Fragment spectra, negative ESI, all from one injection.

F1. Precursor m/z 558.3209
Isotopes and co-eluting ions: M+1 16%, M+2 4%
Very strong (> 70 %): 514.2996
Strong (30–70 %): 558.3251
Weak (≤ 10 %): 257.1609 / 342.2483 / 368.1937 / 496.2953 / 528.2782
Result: Best ion formula, uncertain: C24H44N7O8-. It comes off at 395 s. CE 30.

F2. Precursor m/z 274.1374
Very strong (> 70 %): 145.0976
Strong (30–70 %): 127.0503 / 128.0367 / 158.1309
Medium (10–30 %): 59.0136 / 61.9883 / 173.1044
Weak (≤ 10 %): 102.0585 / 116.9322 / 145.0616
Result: By mass alone: 145.0976 C6H13N2O2-, 59.0136 C2H3O2-. The spectrum may be mixed. It comes off at 398 s. CE 30.

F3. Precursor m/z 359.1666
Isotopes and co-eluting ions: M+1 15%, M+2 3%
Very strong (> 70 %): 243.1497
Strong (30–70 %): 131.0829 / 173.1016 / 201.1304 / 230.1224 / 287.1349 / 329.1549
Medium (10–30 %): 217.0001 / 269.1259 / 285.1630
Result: No confident match or formula. It comes off at 398 s. CE 30.

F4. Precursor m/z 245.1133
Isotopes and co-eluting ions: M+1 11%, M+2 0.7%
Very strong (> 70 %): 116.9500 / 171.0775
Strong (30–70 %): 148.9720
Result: Best ion formula, uncertain: C10H17N2O5-. Much of the strong signal is not assigned to this ion. It comes off at 399 s. CE 30.

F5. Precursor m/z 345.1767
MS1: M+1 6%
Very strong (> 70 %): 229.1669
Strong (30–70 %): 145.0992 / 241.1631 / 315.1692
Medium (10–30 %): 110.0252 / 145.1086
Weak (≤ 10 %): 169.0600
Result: Likely formula C14H26N4O6 ([M-H]-, ion C14H25N4O6-). This scan alone may not settle the call. It comes off at 398 s. CE 30.
Chance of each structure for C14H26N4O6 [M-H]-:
- 0.13 CC(=O)NC(C)C(=O)NC(CO)C(=O)NC(CCCCN)C(=O)O (in silico)
- 0.87 not listed

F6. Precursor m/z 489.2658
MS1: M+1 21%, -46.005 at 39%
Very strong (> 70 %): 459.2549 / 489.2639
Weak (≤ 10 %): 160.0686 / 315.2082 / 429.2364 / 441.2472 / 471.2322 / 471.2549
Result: Mass differences fit CH2O to 459.2549. Best ion formula, uncertain: C20H37N6O8-. It comes off at 398 s. CE 30.

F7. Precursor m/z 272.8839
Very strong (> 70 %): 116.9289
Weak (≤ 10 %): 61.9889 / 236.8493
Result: Reads as inorganic or metal-containing ion. This scan alone may not settle the call. It comes off at 394 s. CE 30.

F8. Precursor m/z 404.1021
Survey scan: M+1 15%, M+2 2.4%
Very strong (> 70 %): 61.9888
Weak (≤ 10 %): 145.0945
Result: Candidate ion formulas, none certain: C25H14N3O3- (83% of fragment height). It comes off at 395 s. CE 30.

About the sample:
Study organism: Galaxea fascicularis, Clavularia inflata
Mass spectrometer: ABI Sciex 6600 TripleTOF
Preparation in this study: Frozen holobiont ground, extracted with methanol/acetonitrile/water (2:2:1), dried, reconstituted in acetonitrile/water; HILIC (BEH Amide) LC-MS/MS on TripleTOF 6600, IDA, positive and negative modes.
This injection: method: HILIC, negative mode; material: whole coral holobiont; treatment: heat stress (33 °C); time: 72 h; chromatography: HILIC; ACQUITY UPLC BEH Amide (100 x 2.1mm,1.7um)
Study: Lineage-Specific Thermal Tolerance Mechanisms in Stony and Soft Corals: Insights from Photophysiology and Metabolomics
